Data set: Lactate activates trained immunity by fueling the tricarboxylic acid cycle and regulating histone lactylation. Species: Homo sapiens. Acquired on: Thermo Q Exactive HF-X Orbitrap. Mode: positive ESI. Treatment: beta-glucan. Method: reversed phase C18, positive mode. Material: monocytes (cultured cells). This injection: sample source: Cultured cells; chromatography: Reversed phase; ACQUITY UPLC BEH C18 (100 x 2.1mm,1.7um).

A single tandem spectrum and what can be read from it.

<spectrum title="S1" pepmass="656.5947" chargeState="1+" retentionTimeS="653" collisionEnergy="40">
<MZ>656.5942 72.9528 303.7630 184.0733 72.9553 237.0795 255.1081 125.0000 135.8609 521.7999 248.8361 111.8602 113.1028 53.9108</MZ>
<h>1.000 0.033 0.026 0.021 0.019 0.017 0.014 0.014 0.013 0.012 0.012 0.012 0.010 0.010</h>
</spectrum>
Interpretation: Likely inorganic or metal-containing ion. Confidence 0.65.
